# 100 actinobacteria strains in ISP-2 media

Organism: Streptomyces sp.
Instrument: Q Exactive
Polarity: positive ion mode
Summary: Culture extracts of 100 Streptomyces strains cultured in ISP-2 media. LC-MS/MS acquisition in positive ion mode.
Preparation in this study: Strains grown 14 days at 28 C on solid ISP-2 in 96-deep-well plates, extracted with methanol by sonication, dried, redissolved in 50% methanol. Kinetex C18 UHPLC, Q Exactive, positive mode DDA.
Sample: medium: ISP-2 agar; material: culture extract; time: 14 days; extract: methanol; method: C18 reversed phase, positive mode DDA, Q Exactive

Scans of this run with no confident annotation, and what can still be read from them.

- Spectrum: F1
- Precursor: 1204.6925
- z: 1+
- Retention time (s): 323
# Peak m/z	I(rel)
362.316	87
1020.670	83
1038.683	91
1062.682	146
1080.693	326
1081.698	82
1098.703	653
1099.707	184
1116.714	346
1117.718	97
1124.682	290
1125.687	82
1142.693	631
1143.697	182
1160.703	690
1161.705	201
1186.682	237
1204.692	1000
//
Precursor loses H2O to 1186.682, CO2 to 1160.703. No formula scored well. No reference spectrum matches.

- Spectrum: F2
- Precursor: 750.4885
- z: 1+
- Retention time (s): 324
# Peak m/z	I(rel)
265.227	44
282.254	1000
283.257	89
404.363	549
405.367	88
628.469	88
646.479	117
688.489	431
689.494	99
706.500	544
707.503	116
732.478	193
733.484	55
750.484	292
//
Precursor loses H2O to 732.478, CO2 to 706.500. No formula scored well. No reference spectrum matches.

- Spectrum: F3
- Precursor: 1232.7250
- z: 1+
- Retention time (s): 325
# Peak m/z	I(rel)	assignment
282.254	152	C16H32N3O+
390.348	116	C24H44N3O+
764.578	98	C43H78N3O8+
1048.705	95	C57H98N3O14+ loss of C4H8O8
1066.713	138	C57H100N3O15+ loss of C4H6O7
1108.725	184	C59H102N3O16+ loss of C2H4O6
1126.735	443	C59H104N3O17+ loss of C2H2O5
1127.738	127
1134.694	115	C58H102O21+•
1144.746	424	C59H106N3O18+ loss of C2O4
1145.748	105
1152.712	208
1170.724	469	C60H104N3O19+ loss of CH2O3
1171.728	145
1188.735	782	C60H106N3O20+ loss of CO2
1189.739	258
1214.714	247	C61H104N3O21+ loss of H2O
1232.725	1000	precursor
//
Ion formula probably C61H106N3O22+. This ion alone may not settle the call. Confidence 0.73.
